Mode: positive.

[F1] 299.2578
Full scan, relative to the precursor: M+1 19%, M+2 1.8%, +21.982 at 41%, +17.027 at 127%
282.2795	100
60.0444	93
69.0700	55 (C5H9+)
83.0855	49 (C6H11+)
97.1012	46 (C7H13+)
95.0856	38 (C7H11+)
81.0699	38 (C6H9+)
109.1012	24 (C8H13+ loss of C10H22O3)
121.1013	24 (C9H13+ loss of C9H22O3)
55.0544	23 (C4H7+)
286.0475	23
111.1169	22 (C8H15+ loss of C10H20O3)
67.0543	19 (C5H7+)
57.0699	18 (C4H9+)
135.1168	17 (C10H15+ loss of C8H20O3)
107.0855	16 (C8H11+ loss of C10H24O3)
93.0699	16 (C7H9+)
263.2370	15 (C18H31O+ loss of 2 H2O)
133.1011	14 (C10H13+ loss of C8H22O3)
245.2267	13 (C18H29+ loss of 3 H2O)
283.2842	12
147.1170	12 (C11H15+ loss of C7H20O3)
119.0855	12 (C9H11+ loss of C9H24O3)
123.1170	12 (C9H15+ loss of C9H20O3)
149.1328	10 (C11H17+ loss of C7H18O3)
173.1327	10
161.1326	9 (C12H17+ loss of C6H18O3)
246.2303	9
217.1950	9 (C16H25+ loss of C2H10O3)
71.0856	9 (C5H11+)
79.0543	8 (C6H7+)
151.1119	8 (C10H15O+ loss of C8H20O2)
165.1276	8
175.1484	7
264.2389	7
98.1045	7
Call: Ion formula C18H35O3+; adduct and structure open. Elutes at 4.3 min. Energy setting: 30.

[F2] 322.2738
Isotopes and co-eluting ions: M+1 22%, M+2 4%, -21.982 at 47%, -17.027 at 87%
62.0600	100 (C2H8NO+)
322.2763	27 (C20H36NO2+ (precursor))
81.0699	14 (C6H9+)
95.0855	12 (C7H11+)
275.2007	11
107.0855	11 (C8H11+)
261.2216	9 (C18H29O+ loss of C2H7NO)
67.0542	9 (C5H7+)
121.1013	8 (C9H13+)
93.0698	8 (C7H9+)
109.1011	8 (C8H13+)
276.2038	6
277.2163	6 (C18H29O2+ loss of C2H7N)
135.1169	6 (C10H15+ loss of C10H21NO2)
243.2110	6 (C18H27+ loss of C2H9NO2)
133.1013	5 (C10H13+ loss of C10H23NO2)
119.0856	5 (C9H11+)
149.1327	4 (C11H17+ loss of C9H19NO2)
147.1171	4 (C11H15+ loss of C9H21NO2)
83.0856	4 (C6H11+)
79.0542	4 (C6H7+)
131.0856	4 (C10H11+ loss of C10H25NO2)
177.1638	4 (C13H21+ loss of C7H15NO2)
173.1326	4
145.1014	4
69.0699	4
125.0960	4
105.0699	4
123.1169	4
304.1927	4
305.2465	4
159.1167	4
57.0335	3
163.1479	3
161.1325	3
71.0492	3
Call: Tentatively the lipid NAE 18:3 (C20H35NO2, [M+H]+). Elutes at 4.3 min. Energy setting: 30.

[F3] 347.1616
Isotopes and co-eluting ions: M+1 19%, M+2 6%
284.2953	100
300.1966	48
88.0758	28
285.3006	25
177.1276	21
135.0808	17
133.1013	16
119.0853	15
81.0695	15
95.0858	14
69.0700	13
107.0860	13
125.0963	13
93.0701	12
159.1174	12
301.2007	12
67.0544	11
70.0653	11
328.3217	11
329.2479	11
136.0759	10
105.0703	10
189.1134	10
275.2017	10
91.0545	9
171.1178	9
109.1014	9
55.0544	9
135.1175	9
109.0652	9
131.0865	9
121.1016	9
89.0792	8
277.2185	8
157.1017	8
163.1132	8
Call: Low-mass fragments fit 159.1174 C12H15+, 157.1017 C12H13+, 136.0759 C8H10NO+, 135.0808 C9H11O+, 133.1013 C10H13+, 125.0963 C8H13O+, 121.1016 C9H13+, 119.0853 C9H11+, 109.1014 C8H13+, 109.0652 C7H9O+, 107.0860 C8H11+, 105.0703 C8H9+, 95.0858 C7H11+, 93.0701 C7H9+, 91.0545 C7H7+, 88.0758 C4H10NO+, 81.0695 C6H9+, 70.0653 C4H8N+, 69.0700 C5H9+, 67.0544 C5H7+, 55.0544 C4H7+. Elutes at 4.3 min. Energy setting: 30.

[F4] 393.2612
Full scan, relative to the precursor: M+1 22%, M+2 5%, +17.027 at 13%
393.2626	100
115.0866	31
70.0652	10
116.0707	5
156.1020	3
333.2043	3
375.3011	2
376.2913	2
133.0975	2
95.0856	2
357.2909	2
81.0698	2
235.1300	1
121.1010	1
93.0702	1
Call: Tentative formulas, best first: C19H33N6O3+ (84% of fragment height). Top candidate: [M+H]+ of C19H32N6O3. If C19H33N6O3+: assigned ions: 333.2043 C16H25N6O2+, 235.1300 C10H15N6O+, 156.1020 C8H14NO2+, 133.0975 C5H13N2O2+, 116.0707 C5H10NO2+, 115.0866 C5H11N2O+, 95.0856 C7H11+, 81.0698 C6H9+, 70.0652 C4H8N+. Elutes at 4.4 min. Energy setting: 30.

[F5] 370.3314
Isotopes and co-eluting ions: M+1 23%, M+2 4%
88.0757	100 (C4H10NO+)
370.3321	59 (C22H44NO3+ (precursor))
309.2792	36 (C20H37O2+ loss of C2H7NO)
106.0863	24 (C4H12NO2+)
70.0652	10 (C4H8N+)
310.2815	4
86.0964	4
Call: Probably FA 18:1 amide of diethanolamine, C22H43NO3, as [M+H]+. Elutes at 4.4 min. Energy setting: 30.

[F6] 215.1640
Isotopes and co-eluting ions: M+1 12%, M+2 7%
81.0699	100 (C6H9+ loss of C6H14O3)
67.0543	56 (C5H7+ loss of C7H16O3)
187.1328	38 (C10H19O3+ loss of C2H4)
123.1169	37 (C9H15+ loss of C3H8O3)
85.0648	26 (C5H9O+ loss of C7H14O2)
133.1012	25 (C10H13+ loss of C2H10O3)
169.1224	23 (C10H17O2+ loss of C2H6O)
71.0492	18 (C4H7O+ loss of C8H16O2)
151.1119	14 (C10H15O+ loss of C2H8O2)
109.1012	12 (C8H13+ loss of C4H10O3)
159.1169	10
55.0543	9 (C4H7+ loss of C8H16O3)
91.0543	9 (C7H7+ loss of C5H16O3)
83.0855	7 (C6H11+ loss of C6H12O3)
107.0858	7 (C8H11+ loss of C4H12O3)
95.0855	6 (C7H11+ loss of C5H12O3)
131.0853	5 (C10H11+ loss of C2H12O3)
145.1011	5 (C11H13+ loss of CH10O3)
105.0702	4 (C8H9+ loss of C4H14O3)
82.0735	4
116.0707	4
173.1329	4
57.0699	3
69.0700	3
59.0490	3
97.1016	3
169.0759	3
Call: Tentatively ethyl 9-oxodecanoate, CCOC(=O)CCCCCCCC(C)=O or a related isomer (C12H22O3, [M+H]+). Elutes at 4.4 min. Energy setting: 30.
Structure candidates for C12H22O3 [M+H]+, most likely first: ethyl 9-oxodecanoate, CCOC(=O)CCCCCCCC(C)=O, p=0.43 | other, p=0.57

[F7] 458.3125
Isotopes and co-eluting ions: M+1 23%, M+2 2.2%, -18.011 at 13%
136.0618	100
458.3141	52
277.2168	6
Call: Tentative formulas, best first: C25H40N5O3+ (84% of fragment height). Top candidate: [M+H]+ of C25H39N5O3. If C25H40N5O3+: main product ions: 277.2168 C18H29O2+, 136.0618 C5H6N5+. Elutes at 4.4 min. Energy setting: 30.

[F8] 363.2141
86.0599	100
81.0701	71 (C6H9+)
345.2424	69
237.1460	47 (C12H22NaO3+ loss of C7H10O2)
300.2929	46
121.1013	43 (C9H13+)
135.1169	40 (C10H15+)
93.0700	38 (C7H9+)
Call: Ion formula C19H32NaO5+; adduct and structure open. This ion alone may not settle the call. The spectrum may be mixed. Elutes at 4.4 min. Energy setting: 30.

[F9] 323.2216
137.0598	100 (C8H9O2+ loss of C11H22O2)
277.2169	85 (C18H29O2+ loss of CH2O2)
277.1797	84 (C17H25O3+ loss of C2H6O)
69.0335	59 (C4H5O+)
62.0600	56
81.0699	41 (C6H9+)
135.1169	40 (C10H15+ loss of C9H16O4)
95.0855	36 (C7H11+)
121.1012	33 (C9H13+)
107.0855	33 (C8H11+)
109.1011	28 (C8H13+)
93.0699	28 (C7H9+)
67.0543	22 (C5H7+)
231.1747	21 (C16H23O+ loss of C3H8O3)
259.2055	20 (C18H27O+ loss of CH2O2 + H2O)
149.1328	19 (C11H17+ loss of C8H14O4)
291.1956	19 (C18H27O3+ loss of CH4O)
249.1853	18 (C16H25O2+ loss of C3H6O2)
175.1479	17 (C13H19+ loss of C6H12O4)
133.1014	17 (C10H13+ loss of C9H18O4)
147.1169	17 (C11H15+ loss of C8H16O4)
111.0441	15 (C6H7O2+)
69.0699	15 (C5H9+)
97.0648	14 (C6H9O+)
79.0542	14 (C6H7+)
151.1120	12 (C10H15O+ loss of C9H16O3)
83.0855	12 (C6H11+)
111.0806	11 (C7H11O+)
105.0700	11 (C8H9+)
119.0854	11 (C9H11+)
125.0963	11 (C8H13O+ loss of C11H18O3)
97.1011	11 (C7H13+)
161.1325	11 (C12H17+ loss of C7H14O4)
159.1169	10 (C12H15+ loss of C7H16O4)
123.1169	10 (C9H15+)
305.2480	10
Call: Tentative composition C19H31O4+. The spectrum may be mixed. Elutes at 4.4 min. Energy setting: 30.

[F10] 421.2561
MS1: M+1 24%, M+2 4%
421.2555	100 (C22H38NaO6+ (precursor))
307.1881	18 (C16H28NaO4+ loss of C6H10O2)
223.1306	9 (C11H20NaO3+ loss of C11H18O3)
361.2352	6 (C20H34NaO4+ loss of C2H4O2)
254.1754	4
212.1651	3
403.2453	3 (C22H36NaO5+ loss of H2O)
308.1898	2
81.0698	1 (C6H9+)
95.0853	1 (C7H11+)
69.0700	1 (C5H9+)
109.1010	1 (C8H13+)
119.0853	1 (C9H11+)
124.0388	1
107.0854	1 (C8H11+)
135.1170	1 (C10H15+)
97.1010	1 (C7H13+)
57.0699	1 (C4H9+)
83.0854	1 (C6H11+)
347.2590	1 (C22H35O3+ loss of H3NaO3)
133.1014	1 (C10H13+)
303.1927	1 (C17H28NaO3+ loss of C5H10O3)
263.1620	1 (C14H24NaO3+ loss of C8H14O3)
120.0805	1
145.1010	1
263.2366	1
93.0699	1
149.1323	1
121.1010	1
147.1167	1
123.1172	1
175.1482	1
161.1328	1
71.0857	1
404.2783	1
362.2379	1
Call: Ion C22H38NaO6+, likely [M+Na]+ of C22H38O6; structure open. A better scan would help confirm this. Elutes at 4.4 min. Energy setting: 30.

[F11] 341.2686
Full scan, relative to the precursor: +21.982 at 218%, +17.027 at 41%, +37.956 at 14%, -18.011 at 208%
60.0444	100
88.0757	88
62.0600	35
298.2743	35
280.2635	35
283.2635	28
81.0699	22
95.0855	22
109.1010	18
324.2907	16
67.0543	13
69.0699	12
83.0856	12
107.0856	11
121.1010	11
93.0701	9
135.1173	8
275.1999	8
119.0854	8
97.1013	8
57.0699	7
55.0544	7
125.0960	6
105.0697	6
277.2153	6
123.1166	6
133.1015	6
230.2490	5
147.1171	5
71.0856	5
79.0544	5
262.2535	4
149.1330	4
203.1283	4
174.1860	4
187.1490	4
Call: Ion C20H37O4+, likely [M+H]+ of C20H36O4; structure open. Much of the strong signal is not assigned to this ion. Elutes at 4.4 min. Energy setting: 30.

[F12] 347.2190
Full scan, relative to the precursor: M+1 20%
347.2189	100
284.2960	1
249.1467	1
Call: Tentative composition C19H32NaO4+. This ion alone may not settle the call. Elutes at 4.4 min. Energy setting: 30.

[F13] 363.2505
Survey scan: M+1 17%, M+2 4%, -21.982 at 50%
363.2515	100 (C20H36NaO4+ (precursor))
261.1851	12 (C17H25O2+ loss of C3H11NaO2)
345.2426	2
85.0648	1 (C5H9O+)
57.0700	1 (C4H9+)
262.1899	1
81.0699	1 (C6H9+)
300.2888	1
107.0854	1 (C8H11+)
95.0856	1 (C7H11+)
237.1460	1 (C12H22NaO3+ loss of C8H14O)
121.1014	1 (C9H13+)
304.2640	1
256.2637	1
93.0700	1 (C7H9+)
275.2019	1
135.1172	1 (C10H15+)
109.1013	1 (C8H13+)
119.0859	1 (C9H11+)
Call: Ion C20H36NaO4+, likely [M+Na]+ of C20H36O4; structure open. This ion alone may not settle the call. Elutes at 4.5 min. Energy setting: 30.

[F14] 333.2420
219.1745	100 (C15H23O+ loss of C6H10O2)
333.2426	52 (C21H33O3+ (precursor))
57.0335	28 (C3H5O+)
275.2011	26 (C18H27O2+ loss of C3H6O)
81.0700	21 (C6H9+)
105.0699	20 (C8H9+)
119.0858	19 (C9H11+)
93.0701	19 (C7H9+)
133.1013	19 (C10H13+)
95.0856	15 (C7H11+)
145.1017	14 (C11H13+ loss of C10H20O3)
91.0544	13 (C7H7+)
159.1172	12 (C12H15+ loss of C9H18O3)
131.0855	12 (C10H11+)
67.0542	11 (C5H7+)
107.0855	11 (C8H11+)
147.1171	11 (C11H15+ loss of C10H18O3)
109.0648	10 (C7H9O+)
135.1166	10 (C10H15+ loss of C11H18O3)
135.0806	9 (C9H11O+ loss of C12H22O2)
201.1640	9 (C15H21+ loss of C6H12O3)
79.0542	8 (C6H7+)
121.1016	8 (C9H13+)
55.0544	7 (C4H7+)
109.1011	7 (C8H13+)
185.1329	7 (C14H17+ loss of C7H16O3)
273.1854	6 (C18H25O2+ loss of C3H8O)
85.0646	6 (C5H9O+)
Call: Ion C21H33O3+, likely [M+H]+ of C21H32O3; structure open. The spectrum may be mixed. Elutes at 4.5 min. Energy setting: 30.

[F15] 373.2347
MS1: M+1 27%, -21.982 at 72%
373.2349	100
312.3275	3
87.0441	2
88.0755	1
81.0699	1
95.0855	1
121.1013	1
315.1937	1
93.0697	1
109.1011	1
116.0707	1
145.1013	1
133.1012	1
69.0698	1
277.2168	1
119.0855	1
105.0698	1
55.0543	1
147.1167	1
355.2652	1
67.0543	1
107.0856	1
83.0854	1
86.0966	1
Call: Low-mass fragments fit 147.1167 C11H15+, 145.1013 C11H13+, 133.1012 C10H13+, 121.1013 C9H13+, 119.0855 C9H11+, 116.0707 C5H10NO2+, 109.1011 C8H13+, 107.0856 C8H11+, 105.0698 C8H9+, 95.0855 C7H11+, 93.0697 C7H9+, 88.0755 C4H10NO+, 87.0441 C4H7O2+, 86.0966 C5H12N+, 83.0854 C6H11+, 81.0699 C6H9+, 69.0698 C5H9+, 67.0543 C5H7+, 55.0543 C4H7+. Elutes at 4.5 min. Energy setting: 30.

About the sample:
Organism: Medicago sativa (alfalfa silage)
Mass spectrometer: Thermo Orbitrap Exploris 120
Study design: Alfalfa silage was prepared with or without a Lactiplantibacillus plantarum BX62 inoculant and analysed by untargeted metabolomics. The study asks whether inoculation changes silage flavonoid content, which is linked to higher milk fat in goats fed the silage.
Method: positive mode
Treatment: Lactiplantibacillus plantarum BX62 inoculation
Material: alfalfa silage
Run details: chromatography: Reversed phase; Phenomenex Kinetex HILIC (50 x 2.1 mm, 2.6 μm); sample source: BX62 Silage
Project: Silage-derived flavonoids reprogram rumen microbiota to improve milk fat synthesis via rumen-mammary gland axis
